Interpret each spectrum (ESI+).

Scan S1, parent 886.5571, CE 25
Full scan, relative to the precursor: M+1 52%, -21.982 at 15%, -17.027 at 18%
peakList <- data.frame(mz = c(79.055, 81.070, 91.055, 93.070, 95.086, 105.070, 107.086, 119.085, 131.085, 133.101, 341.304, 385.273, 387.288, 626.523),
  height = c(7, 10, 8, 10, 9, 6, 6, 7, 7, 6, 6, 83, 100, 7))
The ion is C50H81NO10P+. RT = 353 s

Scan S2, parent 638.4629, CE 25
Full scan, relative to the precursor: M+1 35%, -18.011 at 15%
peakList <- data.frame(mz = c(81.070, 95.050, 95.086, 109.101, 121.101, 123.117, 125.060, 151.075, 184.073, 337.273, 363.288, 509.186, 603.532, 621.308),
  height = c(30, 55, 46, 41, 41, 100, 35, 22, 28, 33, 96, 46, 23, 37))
Fragments with one fitting formula: 123.117 C9H15+, 121.101 C9H13+, 109.101 C8H13+, 95.086 C7H11+, 95.050 C6H7O+, 81.070 C6H9+. No formula scored well. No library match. RT = 352 s

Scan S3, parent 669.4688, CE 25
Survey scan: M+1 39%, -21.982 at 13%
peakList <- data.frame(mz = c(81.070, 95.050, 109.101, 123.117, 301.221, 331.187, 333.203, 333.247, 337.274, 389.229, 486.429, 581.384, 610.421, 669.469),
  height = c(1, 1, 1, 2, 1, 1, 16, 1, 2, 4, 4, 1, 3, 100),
  assignment = c("C6H9+", "C6H7O+", "C8H13+", "C9H15+", NA, NA, "C18H30NaO4+", NA, "C21H37O3+", "C21H34NaO5+", NA, "C34H54NaO6+", "C36H59NaO6+•", "precursor"))
Ion formula probably C39H66NaO7+. The call may need more than this one scan. Confidence 0.54. RT = 354 s

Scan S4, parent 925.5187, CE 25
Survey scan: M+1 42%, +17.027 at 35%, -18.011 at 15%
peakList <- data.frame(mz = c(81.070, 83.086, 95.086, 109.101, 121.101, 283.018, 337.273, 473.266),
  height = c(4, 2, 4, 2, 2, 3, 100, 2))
The ion is C45H83O15P2+. RT = 354 s

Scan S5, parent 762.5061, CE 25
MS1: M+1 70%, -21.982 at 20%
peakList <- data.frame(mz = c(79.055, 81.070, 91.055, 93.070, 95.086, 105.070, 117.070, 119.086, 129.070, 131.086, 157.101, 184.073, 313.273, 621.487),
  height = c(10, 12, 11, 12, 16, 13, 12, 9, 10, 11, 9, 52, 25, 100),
  assignment = c("C6H7+", "C6H9+", "C7H7+", "C7H9+", "C7H11+", "C8H9+", "C9H9+", "C9H11+", "C10H9+", "C10H11+", "C12H13+", "C5H15NO4P+", "C19H37O3+", NA))
The ion is C43H73NO8P+. Confidence 0.96. RT = 354 s

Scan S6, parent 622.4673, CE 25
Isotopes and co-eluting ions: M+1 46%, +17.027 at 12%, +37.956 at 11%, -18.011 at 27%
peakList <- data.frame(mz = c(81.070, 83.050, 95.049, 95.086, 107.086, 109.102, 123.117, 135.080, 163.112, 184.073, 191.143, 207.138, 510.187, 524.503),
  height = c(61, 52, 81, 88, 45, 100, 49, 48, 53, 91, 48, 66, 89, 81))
Fragments with one fitting formula: 123.117 C9H15+, 109.102 C8H13+, 107.086 C8H11+, 95.086 C7H11+, 95.049 C6H7O+, 83.050 C5H7O+, 81.070 C6H9+. No formula scored well. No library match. RT = 354 s

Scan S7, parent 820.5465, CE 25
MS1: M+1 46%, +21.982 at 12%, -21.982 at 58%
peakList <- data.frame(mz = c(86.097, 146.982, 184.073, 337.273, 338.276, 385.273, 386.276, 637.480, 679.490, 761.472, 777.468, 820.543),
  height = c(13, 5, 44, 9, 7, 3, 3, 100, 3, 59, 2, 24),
  assignment = c("C5H12N+", "C2H5NaO4P+", NA, NA, NA, NA, NA, NA, NA, "C41H71NaO9P+", NA, "precursor"))
Probably PC 36:4;O, C44H80NO9P, as [M+Na]+. This ion alone may not settle the call. Confidence 0.78. RT = 355 s

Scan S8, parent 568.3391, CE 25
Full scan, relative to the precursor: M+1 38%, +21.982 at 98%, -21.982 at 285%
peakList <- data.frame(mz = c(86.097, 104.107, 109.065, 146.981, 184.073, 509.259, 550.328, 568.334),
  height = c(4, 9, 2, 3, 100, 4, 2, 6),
  assignment = c("C5H12N+", "C5H14NO+", NA, NA, "C5H15NO4P+", NA, NA, NA))
Probably LPC 22:6, C30H50NO7P, as [M+H]+. Confidence 0.84. RT = 354 s

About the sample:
Source: Mus musculus
Mass spectrometer: Thermo Q Exactive Plus Orbitrap
Run details: time: 3 h NAC; treatment: 24 h fasting then N-acetylcysteine; material: liver; method: positive mode, reversed phase C18; genotype: wild type; chromatography: Reversed phase; ACQUITY UPLC CSH C18 (100 x 2.1mm,1.7um)
Study: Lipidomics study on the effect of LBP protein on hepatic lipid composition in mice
